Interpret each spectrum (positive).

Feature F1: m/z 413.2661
69.071	38 C5H9+;
83.086	43 C6H11+;
95.086	94 C7H11+;
109.102	101 C8H13+;
135.117	74 C10H15+;
147.117	76 C11H15+;
149.132	47;
175.148	54 C13H19+;
257.773	50;
259.086	51;
413.266	999 C24H38NaO4+ precursor
Annotation?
Ion formula probably C24H38NaO4+. RT = 6.5 min.
Candidates for C24H38O4 [M+Na]+, with the chance of each: 3beta,19-Dihydroxychol-5-en-24-oic Acid, CC(CCC(=O)O)C1CCC2C3CC=C4CC(O)CCC4(CO)C3CCC12C: 30% | none of these: 70%

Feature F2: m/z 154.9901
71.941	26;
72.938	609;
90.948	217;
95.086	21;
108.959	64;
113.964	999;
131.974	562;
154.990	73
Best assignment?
Likely inorganic or metal-containing ion. RT = 6.6 min

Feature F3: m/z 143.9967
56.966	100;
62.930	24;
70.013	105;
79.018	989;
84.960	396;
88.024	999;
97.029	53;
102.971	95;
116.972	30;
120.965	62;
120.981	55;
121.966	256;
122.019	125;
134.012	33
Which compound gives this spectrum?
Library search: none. Formula: undetermined. Small ions: 97.029 C5H5O2+, 79.018 C5H3O+. RT = 6.6 min

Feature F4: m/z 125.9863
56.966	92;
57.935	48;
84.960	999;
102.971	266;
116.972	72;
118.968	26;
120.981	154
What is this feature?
Likely inorganic or metal-containing ion. RT = 6.6 min

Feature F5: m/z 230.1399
62.065	68;
124.087	64 C6H10N3+;
127.867	68;
148.087	159 C8H10N3+ (C4H6N2 lost);
230.140	999 C12H16N5+ precursor
Annotation?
Ion formula probably C12H16N5+. RT = 6.7 min

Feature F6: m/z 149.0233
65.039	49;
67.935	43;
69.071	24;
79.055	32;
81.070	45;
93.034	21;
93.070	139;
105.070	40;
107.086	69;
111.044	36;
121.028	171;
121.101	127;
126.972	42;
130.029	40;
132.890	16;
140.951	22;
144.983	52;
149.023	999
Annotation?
The ion is C8H5O3+. RT = 6.7 min

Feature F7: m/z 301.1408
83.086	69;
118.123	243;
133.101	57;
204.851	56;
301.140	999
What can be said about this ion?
Ion formula probably C16H22NaO4+. This scan alone may not settle the call. RT = 6.7 min

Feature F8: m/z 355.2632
81.071	90 C6H9+;
95.086	90 C7H11+;
105.044	65;
105.070	93 C8H9+;
121.101	99 C9H13+;
133.101	92 C10H13+;
134.166	58;
145.101	155 C11H13+;
149.096	87 C10H13O+;
159.117	147 C12H15+;
161.132	69 C12H17+;
173.133	88 C13H17+;
213.163	85;
218.863	67;
227.179	118;
241.195	83 C18H25+;
319.240	98;
326.246	78;
337.252	315 C24H33O+ (H2O lost);
338.255	84;
355.262	999 C24H35O2+ precursor
Annotation?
Tentatively CC(CCC(=O)O)C1CCC2C3CC(=O)C4CC(O)CCC4(C)C3CCC12C or a related isomer (C24H38O4, [M+H-2H2O]+). Likely class: Steroids and steroid derivatives. RT = 6.7 min.
Candidates for C24H38O4 [M+H-2H2O]+, with the chance of each: 7alpha-hydroxy-3-oxo-5beta-cholan-24-oate, CC(CCC(=O)O)C1CCC2C3C(O)CC4CC(=O)CCC4(C)C3CCC12C: 30% | CC(CCC(=O)O)C1CCC2C3CC(=O)C4CC(O)CCC4(C)C3CCC12C: 8% | 12alpha-hydroxy-3-oxo-5beta-cholan-24-oate, CC(CCC(=O)O)C1CCC2C3CCC4CC(=O)CCC4(C)C3CC(O)C12C: 7% | none of these: 55%

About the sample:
Species: Rattus norvegicus
Acquired on: Q Exactive
Extract: methanol-water methanol-water (1:1)
Strain: Sprague Dawley
Latitude and longitude as deposited: 42.06 N, 87.67 W
Treatment: control diet
Method: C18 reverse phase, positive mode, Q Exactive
Sleep: ad libitum
Time: time point 3
Material: feces
Project: ONR Primary - Stool and Plasma
Accession: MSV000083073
